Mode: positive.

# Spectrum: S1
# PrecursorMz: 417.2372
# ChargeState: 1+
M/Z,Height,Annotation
148.9973,8,C2H7NaO4P+
176.9919,1,C3H7NaO5P+
205.0235,16,C5H11NaO5P+
309.2396,11,C17H34NaO3+
371.1953,3,C17H33NaO5P+ (C2H6O lost)
389.2037,1,
417.2372,100,C19H39NaO6P+ (precursor)
ID: Ion C19H39NaO6P+, likely [M+Na]+ of C19H39O6P; structure open. Estimated probability 0.84. Eluted at 6.5 min.

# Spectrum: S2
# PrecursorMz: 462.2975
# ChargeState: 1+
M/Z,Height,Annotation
67.0546,15,C5H7+
69.0701,13,C5H9+
81.0700,21,C6H9+
93.0698,12,C7H9+
95.0854,21,C7H11+
290.2840,86,C20H36N+
308.2945,100,C20H38NO+
419.2539,17,
444.2869,41,C23H43NO5P+ (H2O lost)
462.2964,56,C23H45NO6P+ (precursor)
ID: Probably LPE O-18:3, C23H44NO6P, as [M+H]+. Estimated probability 0.85. Eluted at 6.2 min.

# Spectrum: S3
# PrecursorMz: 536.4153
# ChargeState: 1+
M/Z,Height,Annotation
89.0597,100,
107.0854,88,C8H11+
109.1012,40,C8H13+
121.1011,87,C9H13+
133.0858,71,
135.1166,43,C10H15+
163.1480,69,C12H19+
195.1223,62,C8H19O5+
219.2106,49,C16H27+
283.1738,37,
ID: Ion C28H58NO8+, likely [M+NH4]+ of C28H54O8; structure open. Estimated probability 0.76. Eluted at 6.2 min.

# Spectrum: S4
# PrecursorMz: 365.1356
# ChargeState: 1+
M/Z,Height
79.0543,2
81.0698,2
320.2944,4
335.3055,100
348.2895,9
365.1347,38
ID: Tentative composition C20H22NaO5+. A better scan would help confirm this. Eluted at 6.4 min.

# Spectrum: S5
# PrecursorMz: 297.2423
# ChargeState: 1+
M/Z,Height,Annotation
55.0183,12,C3H3O+
55.0547,10,C4H7+
67.0544,9,C5H7+
69.0702,19,C5H9+
73.0286,23,C3H5O2+
81.0700,13,C6H9+
83.0856,19,C6H11+
95.0854,11,C7H11+
97.1011,13,C7H13+
297.2421,100,C18H33O3+ (precursor)
ID: Composition C18H33O3+; not identified further. Estimated probability 1.00. Eluted at 6.4 min.

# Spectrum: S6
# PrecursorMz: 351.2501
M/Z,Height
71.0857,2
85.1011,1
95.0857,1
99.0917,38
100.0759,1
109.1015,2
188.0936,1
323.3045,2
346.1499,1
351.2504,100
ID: Tentative composition C19H36NaO4+. Another ion of the same compound would help confirm this. Eluted at 6.6 min.

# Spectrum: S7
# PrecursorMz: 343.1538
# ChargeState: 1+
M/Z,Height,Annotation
67.0546,31,C5H7+
69.0702,24,C5H9+
81.0700,53,C6H9+
95.0854,55,C7H11+
105.0334,24,C7H5O+
109.1013,26,C8H13+
121.1010,26,C9H13+
163.0759,27,C10H11O2+
261.2212,37,
279.2316,100,
ID: Composition C20H23O5+; not identified further. A better scan would help confirm this. Estimated probability 0.93. Eluted at 6.6 min.

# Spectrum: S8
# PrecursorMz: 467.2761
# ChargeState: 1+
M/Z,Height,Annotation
57.0703,22,C4H9+
71.0858,20,C5H11+
81.0700,8,C6H9+
85.1012,13,C6H13+
95.0855,14,C7H11+
98.9841,13,H4O4P+
109.1011,8,C8H13+
155.0103,50,C3H8O5P+
313.2734,100,C19H37O3+
449.2658,10,C22H42O7P+ (H2O lost)
ID: Tentative composition C22H44O8P+. Likely class: Glycerophospholipids. Estimated probability 0.68. Eluted at 6.4 min.

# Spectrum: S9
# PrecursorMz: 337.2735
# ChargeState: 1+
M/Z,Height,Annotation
67.0546,44,C5H7+
69.0702,29,C5H9+
81.0701,58,C6H9+
93.0700,33,C7H9+
95.0856,60,C7H11+
97.1012,27,C7H13+
109.1012,38,C8H13+
121.1012,61,C9H13+
125.0962,33,C8H13O+
337.2755,100,C21H37O3+ (precursor)
ID: A weak lead: MG 18:2, C21H38O4, [M+H-H2O]+. Estimated probability 0.67. Eluted at 6.1 min.

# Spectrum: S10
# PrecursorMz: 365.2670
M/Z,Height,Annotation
81.0698,8,C6H9+
119.0854,6,C9H11+
121.1011,7,C9H13+
131.0856,6,C10H11+
133.1013,6,C10H13+
145.1011,8,C11H13+
255.1741,7,
273.1848,23,
319.2283,8,
365.2664,100,C22H37O4+ (precursor)
ID: Tentative composition C22H37O4+. A better scan would help confirm this. Estimated probability 0.77. Eluted at 6.2 min.

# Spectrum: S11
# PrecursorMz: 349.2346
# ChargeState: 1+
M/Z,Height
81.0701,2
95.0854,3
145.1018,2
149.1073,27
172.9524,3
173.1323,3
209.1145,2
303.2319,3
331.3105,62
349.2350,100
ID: Tentative composition C19H34NaO4+. Another ion of the same compound would help confirm this. Eluted at 6.6 min.

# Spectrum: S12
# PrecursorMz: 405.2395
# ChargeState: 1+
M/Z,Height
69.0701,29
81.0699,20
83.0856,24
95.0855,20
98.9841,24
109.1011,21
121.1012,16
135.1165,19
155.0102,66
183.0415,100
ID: Ranked ion formulas (unconfirmed): C20H38O6P+ (100% of fragment height). Low-mass fragments fit 135.1165 C10H15+, 121.1012 C9H13+, 109.1011 C8H13+, 95.0855 C7H11+, 83.0856 C6H11+, 81.0699 C6H9+, 69.0701 C5H9+. Eluted at 6.4 min.

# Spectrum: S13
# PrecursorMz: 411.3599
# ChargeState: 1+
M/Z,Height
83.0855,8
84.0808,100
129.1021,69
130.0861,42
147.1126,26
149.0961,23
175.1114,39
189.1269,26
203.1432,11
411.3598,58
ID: Low-mass fragments fit 149.0961 C10H13O+, 147.1126 C6H15N2O2+, 130.0861 C6H12NO2+, 129.1021 C6H13N2O+, 84.0808 C5H10N+, 83.0855 C6H11+. Possible markers: 84.0808 (lysine or pipecolate immonium). Eluted at 6.3 min.

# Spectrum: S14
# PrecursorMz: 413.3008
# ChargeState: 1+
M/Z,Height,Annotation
116.0341,20,C4H6NO3+
145.0606,100,C5H9N2O3+
187.0711,3,
395.2900,9,C22H39N2O4+ (H2O lost)
413.3005,10,C22H41N2O5+ (precursor)
ID: Tentative composition C22H41N2O5+. A better scan would help confirm this. Estimated probability 0.78. Eluted at 6.3 min.

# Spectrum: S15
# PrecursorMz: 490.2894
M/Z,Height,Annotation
109.1015,5,C8H13+
120.9657,12,
145.9982,4,
176.9919,13,C3H7NaO5P+
195.0036,14,C3H9NaO6P+
327.2890,29,C20H39O3+
367.2809,3,
429.2373,24,C20H39NaO6P+ (C2H7NO lost)
447.2476,100,C20H41NaO7P+ (C2H5N lost)
490.2897,15,C22H46NNaO7P+ (precursor)
ID: A weak lead: LPE 17:0, C22H46NO7P, [M+Na]+. Estimated probability 0.96. Eluted at 6.5 min.

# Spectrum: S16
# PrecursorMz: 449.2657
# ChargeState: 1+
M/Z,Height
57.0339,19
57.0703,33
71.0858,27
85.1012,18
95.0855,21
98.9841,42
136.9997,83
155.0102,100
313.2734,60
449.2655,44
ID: Ranked ion formulas (unconfirmed): C22H42O7P+ (100% of fragment height). Low-mass fragments fit 95.0855 C7H11+, 85.1012 C6H13+, 71.0858 C5H11+, 57.0703 C4H9+, 57.0339 C3H5O+. Eluted at 6.3 min.

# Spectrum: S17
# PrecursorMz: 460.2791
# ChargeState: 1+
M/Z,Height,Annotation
120.9659,7,
145.9975,7,C2H6NNaO3P+
176.9921,40,C3H7NaO5P+
195.0026,6,C3H9NaO6P+
337.2705,3,
399.2267,11,C19H37NaO5P+ (C2H7NO lost)
417.2373,100,C19H39NaO6P+ (C2H5N lost)
460.2793,14,C21H44NNaO6P+ (precursor)
ID: A weak lead: LPE O-16:1, C21H44NO6P, [M+Na]+. Estimated probability 0.54. Eluted at 6.4 min.

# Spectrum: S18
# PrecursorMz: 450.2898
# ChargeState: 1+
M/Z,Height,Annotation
57.0703,34,C4H9+
71.0858,31,C5H11+
81.0700,23,C6H9+
88.0393,100,C3H6NO2+
95.0855,37,C7H11+
109.1011,23,C8H13+
239.2367,55,C16H31O+
278.2839,54,C19H36N+
296.2946,33,C19H38NO+
326.2687,94,C19H36NO3+
ID: Ion C22H44NO6S+, likely [M+H]+ of C22H43NO6S; structure open. Likely class: Carboxylic acids and derivatives. Estimated probability 0.71. Eluted at 6.2 min.

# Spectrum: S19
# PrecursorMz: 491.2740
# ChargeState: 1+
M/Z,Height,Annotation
81.0700,13,C6H9+
95.0854,9,C7H11+
163.1118,9,C11H15O+
165.0915,36,C10H13O2+
176.9921,74,C3H7NaO5P+
195.0035,28,C3H9NaO6P+
205.1223,10,C13H17O2+
251.0284,54,C6H13NaO7P+
399.2273,13,C19H37NaO5P+ (C3H8O3 lost)
491.2745,100,C22H45NaO8P+ (precursor)
ID: Probably LPG O-16:1, C22H45O8P, as [M+Na]+. Estimated probability 0.71. Eluted at 6.6 min.

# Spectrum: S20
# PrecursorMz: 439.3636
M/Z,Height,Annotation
62.9821,10,
70.0654,24,C4H8N+
112.0868,11,C5H10N3+
116.0705,15,C5H10NO2+
158.0923,32,C6H12N3O2+
175.1190,23,C6H15N4O2+
267.2877,15,
380.3143,12,C21H40N4O2+•
393.1762,19,
439.3649,100,C24H47N4O3+ (precursor)
ID: A weak lead: FA 18:1 amide of arginine, C24H46N4O3, [M+H]+. Estimated probability 0.50. Eluted at 6.5 min.

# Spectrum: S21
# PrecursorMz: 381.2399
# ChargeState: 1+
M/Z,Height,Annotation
57.0339,11,C3H5O+
57.0703,9,C4H9+
69.0701,12,C5H9+
71.0858,6,C5H11+
83.0856,10,C6H11+
97.1011,12,C7H13+
98.9841,52,H4O4P+
111.1167,6,C8H15+
155.0102,100,C3H8O5P+
183.0415,66,C5H12O5P+
ID: Tentative composition C18H38O6P+. Estimated probability 0.65. Eluted at 6.3 min.

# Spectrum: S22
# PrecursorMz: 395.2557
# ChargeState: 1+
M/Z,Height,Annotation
57.0339,10,C3H5O+
57.0703,8,C4H9+
69.0701,12,C5H9+
71.0857,6,C5H11+
83.0856,12,C6H11+
97.1011,12,C7H13+
98.9841,55,H4O4P+
111.1167,5,C8H15+
155.0102,100,C3H8O5P+
183.0415,64,C5H12O5P+
ID: A weak lead: LPA O-16:1, C19H39O6P, [M+H]+. Estimated probability 0.57. Eluted at 6.5 min.

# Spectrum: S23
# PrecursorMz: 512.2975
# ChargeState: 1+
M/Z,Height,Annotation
57.0703,14,C4H9+
60.0448,10,C2H6NO+
71.0858,12,C5H11+
88.0393,58,C3H6NO2+
95.0854,11,C7H11+
98.9841,10,H4O4P+
106.0498,34,C3H8NO3+
155.0102,34,C3H8O5P+
327.2890,100,C20H39O3+
407.2562,10,C20H40O6P+
ID: A weak lead: LPS 17:0, C23H46NO9P, [M+H]+. Estimated probability 0.58. Eluted at 6.4 min.

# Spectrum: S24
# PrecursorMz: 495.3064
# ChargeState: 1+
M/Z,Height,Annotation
67.0545,6,C5H7+
69.0702,6,C5H9+
81.0700,9,C6H9+
83.0856,5,C6H11+
95.0855,10,C7H11+
98.9841,59,H4O4P+
109.1011,7,C8H13+
155.0102,100,C3H8O5P+
173.0208,20,C3H10O6P+
229.0471,11,C6H14O7P+
ID: Ion C24H48O8P+, likely [M+H]+ of C24H47O8P; structure open. Estimated probability 0.99. Eluted at 6.7 min.

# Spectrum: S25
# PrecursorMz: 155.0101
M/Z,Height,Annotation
57.0340,11,C3H5O+ (H3PO4 lost)
67.0545,5,
72.9373,3,
98.9841,100,H4O4P+ (C3H4O lost)
113.9636,6,
131.9742,3,
155.0102,36,C3H8O5P+ (precursor)
ID: Composition C3H8O5P+; not identified further. Estimated probability 1.00. Eluted at 6.5 min.
Possible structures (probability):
  Glycerol 3-phosphate, O=P(O)(O)OCC(O)CO as [M+H-H2O]+: 0.30
  glycerol 1,2-cyclic phosphate, O=P1(O)OCC(CO)O1 as [M+H]+: 0.04
  other: 0.66

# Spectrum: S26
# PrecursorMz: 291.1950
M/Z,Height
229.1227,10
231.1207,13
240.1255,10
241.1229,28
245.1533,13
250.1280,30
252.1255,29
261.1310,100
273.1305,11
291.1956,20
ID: Tentative composition C18H27O3+. Some main peaks are unassigned, so the spectrum may be mixed. Eluted at 6.3 min.

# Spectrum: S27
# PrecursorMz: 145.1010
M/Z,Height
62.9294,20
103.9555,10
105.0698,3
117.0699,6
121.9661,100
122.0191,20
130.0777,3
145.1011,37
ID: Composition C11H13+; not identified further. A better scan would help confirm this. Some main peaks are unassigned, so the spectrum may be mixed. Eluted at 6.7 min.

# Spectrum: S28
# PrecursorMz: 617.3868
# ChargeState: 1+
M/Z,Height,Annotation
115.0362,8,C3H8NaO3+
123.0410,8,C5H8NaO2+
144.0809,14,
277.0891,82,C9H18NaO8+
444.8794,8,
449.5423,9,
525.3409,30,
591.0415,9,
592.6750,8,
617.3876,100,C30H58NaO11+ (precursor)
ID: Tentative composition C30H58NaO11+. A better scan would help confirm this. Estimated probability 0.72. Eluted at 6.3 min.

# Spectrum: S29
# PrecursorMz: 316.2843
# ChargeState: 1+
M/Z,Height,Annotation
57.0703,3,
70.0654,10,C4H8N+
71.0858,3,
88.0757,57,C4H10NO+
106.0862,100,C4H12NO2+
255.2316,21,C16H31O2+ (C2H7NO lost)
298.2744,3,
316.2842,12,C18H38NO3+ (precursor)
ID: Likely N,N-bis(2-hydroxyethyl)tetradecanamide, CCCCCCCCCCCCCC(=O)N(CCO)CCO or a close isomer (C18H37NO3, [M+H]+). Estimated probability 0.73. Eluted at 6.4 min.
Possible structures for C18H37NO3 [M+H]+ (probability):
  N,N-bis(2-hydroxyethyl)tetradecanamide, CCCCCCCCCCCCCC(=O)N(CCO)CCO: 0.73
  other: 0.27

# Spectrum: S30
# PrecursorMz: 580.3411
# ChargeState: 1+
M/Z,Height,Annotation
76.0217,68,C2H6NS+
81.0700,72,C6H9+
89.0597,28,
95.0855,31,C7H11+
107.0855,37,C8H11+
109.1012,27,C8H13+
121.1011,47,C9H13+
162.0219,80,C5H8NO3S+
179.0483,100,
233.0591,26,
ID: Ion C30H50N3O6S+, likely [M+H]+ of C30H49N3O6S; structure open. Likely class: Carboxylic acids and derivatives. Estimated probability 0.87. Eluted at 6.2 min.
Possible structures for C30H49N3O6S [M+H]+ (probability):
  CC(C)=CCCC(C)=CCCC(C)=CCCC(C)=CCSCC(NC(=O)CCC(N)C(=O)O)C(=O)NCC(=O)O: 0.47
  CC(C)=CCCC(C)=CCCC(C)=CCCC(C)=CCNC(CCC(=O)NC(CS)C(=O)NCC(=O)O)C(=O)O: 0.14
  other: 0.39

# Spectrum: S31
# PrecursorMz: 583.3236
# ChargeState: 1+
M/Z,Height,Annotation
57.0704,17,C4H9+
71.0857,15,C5H11+
81.0700,10,C6H9+
85.1012,11,C6H13+
95.0854,13,C7H11+
97.1011,8,C7H13+
98.9841,27,H4O4P+
109.1010,9,C8H13+
155.0102,100,C3H8O5P+
341.3048,64,C21H41O3+
ID: Probably LPI 18:0, C27H53O12P, as [M+H-H2O]+. Estimated probability 0.81. Eluted at 6.6 min.

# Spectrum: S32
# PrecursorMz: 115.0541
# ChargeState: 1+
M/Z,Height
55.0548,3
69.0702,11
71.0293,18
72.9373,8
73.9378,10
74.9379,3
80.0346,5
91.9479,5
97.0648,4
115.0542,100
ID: No confident match or formula. Eluted at 6.7 min.

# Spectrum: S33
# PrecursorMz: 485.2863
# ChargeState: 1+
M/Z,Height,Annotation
57.0703,13,C4H9+
71.0858,10,C5H11+
81.0699,5,C6H9+
85.1012,6,C6H13+
95.0857,7,C7H11+
98.9843,5,H4O4P+
109.1010,5,C8H13+
155.0103,15,C3H8O5P+
313.2735,100,C19H37O3+
449.2672,5,C22H42O7P+ (2 H2O lost)
ID: A weak lead: LPG 16:0, C22H45O9P, [M+H]+. Estimated probability 0.69. Eluted at 6.4 min.

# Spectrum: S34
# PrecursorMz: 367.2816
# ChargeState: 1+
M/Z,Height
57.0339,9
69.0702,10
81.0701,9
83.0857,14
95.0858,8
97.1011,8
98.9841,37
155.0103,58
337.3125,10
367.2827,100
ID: Composition C20H40NaO4+; not identified further. Another ion of the same compound would help confirm this. Eluted at 6.3 min.

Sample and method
Source given for the study: environmental samples
Mass spectrometer: Q Exactive
Study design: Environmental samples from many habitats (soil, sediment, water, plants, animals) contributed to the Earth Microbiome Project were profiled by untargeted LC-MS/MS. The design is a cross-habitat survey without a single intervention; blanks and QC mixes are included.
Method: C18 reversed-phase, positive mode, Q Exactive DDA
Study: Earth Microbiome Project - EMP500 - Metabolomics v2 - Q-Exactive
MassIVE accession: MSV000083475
